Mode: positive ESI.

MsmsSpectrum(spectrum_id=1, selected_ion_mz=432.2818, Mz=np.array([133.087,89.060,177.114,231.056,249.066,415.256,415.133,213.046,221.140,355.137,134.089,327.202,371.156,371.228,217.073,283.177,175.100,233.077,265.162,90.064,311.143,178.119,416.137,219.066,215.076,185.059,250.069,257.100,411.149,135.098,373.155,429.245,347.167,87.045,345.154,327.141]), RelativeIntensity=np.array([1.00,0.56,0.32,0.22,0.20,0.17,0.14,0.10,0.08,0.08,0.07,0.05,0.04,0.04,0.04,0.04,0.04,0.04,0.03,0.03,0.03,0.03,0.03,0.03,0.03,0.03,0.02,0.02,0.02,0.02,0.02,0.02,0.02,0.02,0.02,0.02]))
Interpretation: Likely Nonaethylene glycol, OCCOCCOCCOCCOCCOCCOCCOCCOCCO (C18H38O10, [M+NH4]+). Class: Organooxygen compounds. It comes off at 2.9 min.
Annotated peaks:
415.256 C18H39O10+ (NH3 lost)
371.228 C16H35O9+ (*OCCOCCOCCOCCOCCOCCOCCOCCO)
327.202 C14H31O8+ (*OCCOCCOCCOCCOCCOCCOCCO)
221.140 C10H21O5+ (*CCOCCOCCOCCOCCO)
177.114 C8H17O4+ (*CCOCCOCCOCCO)
133.087 C6H13O3+ (*CCOCCOCCO)
89.060 C4H9O2+ (*CCOCCO)
Chance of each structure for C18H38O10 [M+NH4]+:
Nonaethylene glycol, OCCOCCOCCOCCOCCOCCOCCOCCOCCO 0.85
not listed 0.15

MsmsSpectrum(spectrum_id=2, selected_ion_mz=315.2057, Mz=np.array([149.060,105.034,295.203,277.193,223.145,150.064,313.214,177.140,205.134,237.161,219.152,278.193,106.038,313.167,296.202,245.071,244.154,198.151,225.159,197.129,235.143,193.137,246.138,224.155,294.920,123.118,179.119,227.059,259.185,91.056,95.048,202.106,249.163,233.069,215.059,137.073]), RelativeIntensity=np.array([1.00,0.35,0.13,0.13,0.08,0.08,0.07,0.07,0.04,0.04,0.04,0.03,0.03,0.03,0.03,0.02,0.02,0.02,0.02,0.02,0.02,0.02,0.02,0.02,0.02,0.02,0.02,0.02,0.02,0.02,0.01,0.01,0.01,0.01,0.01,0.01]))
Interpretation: Candidate ion formulas, none certain: C19H27N2O2+ (score 0.25, explains 65%). It comes off at 2.8 min.

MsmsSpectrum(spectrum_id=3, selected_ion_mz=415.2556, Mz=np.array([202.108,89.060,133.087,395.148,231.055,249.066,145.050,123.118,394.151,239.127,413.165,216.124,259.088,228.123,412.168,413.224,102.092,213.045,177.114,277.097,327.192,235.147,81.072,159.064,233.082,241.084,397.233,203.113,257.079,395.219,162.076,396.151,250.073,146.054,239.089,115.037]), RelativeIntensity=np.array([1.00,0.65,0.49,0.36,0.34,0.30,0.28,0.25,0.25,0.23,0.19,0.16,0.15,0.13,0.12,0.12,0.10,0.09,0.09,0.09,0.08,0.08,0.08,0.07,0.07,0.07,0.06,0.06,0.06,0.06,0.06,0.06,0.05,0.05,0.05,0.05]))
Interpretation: Ion formula probably C18H39O10+. Much of the strong signal is not assigned to this ion. It comes off at 3.0 min.

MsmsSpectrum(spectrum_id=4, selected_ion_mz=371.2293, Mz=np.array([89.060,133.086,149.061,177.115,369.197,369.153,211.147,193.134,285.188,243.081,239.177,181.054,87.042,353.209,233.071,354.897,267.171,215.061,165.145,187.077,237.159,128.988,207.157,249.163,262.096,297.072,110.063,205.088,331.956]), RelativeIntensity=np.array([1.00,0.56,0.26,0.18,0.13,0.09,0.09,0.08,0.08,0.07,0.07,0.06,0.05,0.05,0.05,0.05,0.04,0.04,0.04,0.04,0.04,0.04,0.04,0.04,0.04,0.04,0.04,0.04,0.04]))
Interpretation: [M+H]+ of C16H34O9; best candidate, uncertain: Octaethylene glycol, OCCOCCOCCOCCOCCOCCOCCOCCO. This scan alone may not settle the call. It comes off at 2.8 min.
Annotated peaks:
187.077 C12H11O2+ (C4H24O7 lost)
149.061 C9H9O2+
133.086 C6H13O3+
89.060 C4H9O2+
87.042 C4H7O2+
Chance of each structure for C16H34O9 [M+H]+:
Octaethylene glycol, OCCOCCOCCOCCOCCOCCOCCOCCO 0.64
not listed 0.36

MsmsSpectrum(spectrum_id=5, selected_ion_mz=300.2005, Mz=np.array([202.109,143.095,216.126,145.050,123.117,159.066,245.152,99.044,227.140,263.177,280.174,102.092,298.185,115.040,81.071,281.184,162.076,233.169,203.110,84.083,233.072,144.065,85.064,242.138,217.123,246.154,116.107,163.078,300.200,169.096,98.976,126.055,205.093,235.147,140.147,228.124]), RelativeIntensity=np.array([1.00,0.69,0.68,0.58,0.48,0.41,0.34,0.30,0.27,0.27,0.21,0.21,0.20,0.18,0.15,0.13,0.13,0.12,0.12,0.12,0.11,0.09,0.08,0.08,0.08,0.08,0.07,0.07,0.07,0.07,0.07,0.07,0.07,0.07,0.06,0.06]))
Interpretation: Ion formula probably C15H27N2O4+. What was isolated is the M+1 isotope of that ion. It comes off at 2.8 min.

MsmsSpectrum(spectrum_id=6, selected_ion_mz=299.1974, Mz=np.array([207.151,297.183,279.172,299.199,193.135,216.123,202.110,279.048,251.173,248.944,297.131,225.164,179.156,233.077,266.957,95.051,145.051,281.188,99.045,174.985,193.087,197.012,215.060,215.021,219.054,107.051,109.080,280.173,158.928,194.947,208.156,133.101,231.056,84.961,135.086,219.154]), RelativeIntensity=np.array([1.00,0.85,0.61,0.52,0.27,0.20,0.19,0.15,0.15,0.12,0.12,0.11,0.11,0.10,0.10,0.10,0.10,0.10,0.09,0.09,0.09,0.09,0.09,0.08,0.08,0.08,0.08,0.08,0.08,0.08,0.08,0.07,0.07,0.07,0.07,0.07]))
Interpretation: Ion formula probably C15H27N2O4+. This scan alone may not settle the call. It comes off at 2.8 min.

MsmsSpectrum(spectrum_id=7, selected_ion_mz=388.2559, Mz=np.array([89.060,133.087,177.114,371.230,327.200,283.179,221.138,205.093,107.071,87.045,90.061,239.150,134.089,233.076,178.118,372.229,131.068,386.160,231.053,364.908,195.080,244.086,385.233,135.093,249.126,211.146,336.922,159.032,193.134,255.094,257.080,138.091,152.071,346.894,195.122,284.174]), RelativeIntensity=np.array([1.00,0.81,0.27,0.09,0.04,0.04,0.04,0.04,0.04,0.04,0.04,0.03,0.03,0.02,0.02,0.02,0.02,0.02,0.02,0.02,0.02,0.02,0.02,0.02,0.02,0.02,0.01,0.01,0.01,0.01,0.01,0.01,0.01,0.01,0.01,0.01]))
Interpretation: Likely Octaethylene glycol, OCCOCCOCCOCCOCCOCCOCCOCCO (C16H34O9, [M+NH4]+). Class: Organooxygen compounds. It comes off at 2.8 min.
Annotated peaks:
371.230 C16H35O9+ (NH3 lost)
327.200 C14H31O8+ (*OCCOCCOCCOCCOCCOCCOCCO)
177.114 C8H17O4+ (*CCOCCOCCOCCO)
133.087 C6H13O3+ (*CCOCCOCCO)
89.060 C4H9O2+ (*CCOCCO)
Chance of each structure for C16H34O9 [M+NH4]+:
Octaethylene glycol, OCCOCCOCCOCCOCCOCCOCCOCCO 0.87
not listed 0.13

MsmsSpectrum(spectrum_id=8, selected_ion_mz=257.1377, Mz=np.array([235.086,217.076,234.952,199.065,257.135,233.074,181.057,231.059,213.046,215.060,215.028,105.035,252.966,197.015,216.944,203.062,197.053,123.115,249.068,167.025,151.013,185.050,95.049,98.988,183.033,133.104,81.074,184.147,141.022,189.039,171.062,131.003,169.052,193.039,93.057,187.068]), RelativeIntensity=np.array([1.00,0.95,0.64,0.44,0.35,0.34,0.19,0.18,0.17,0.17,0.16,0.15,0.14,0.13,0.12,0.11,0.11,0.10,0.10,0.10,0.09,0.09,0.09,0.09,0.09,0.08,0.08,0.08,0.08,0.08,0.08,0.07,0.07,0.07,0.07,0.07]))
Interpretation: No annotation. It comes off at 3.0 min.

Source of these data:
Organism or sample type: Homo sapiens
Acquired on: impact
Method: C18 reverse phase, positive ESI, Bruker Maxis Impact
Clinical group: type 1 diabetes
Material: feces
Extract: methanol-water (1:1)
Data set: SEED Grants - - Fecal
Tags: GNPS, SEED Grants, Metabolomics, Fecal
Accession: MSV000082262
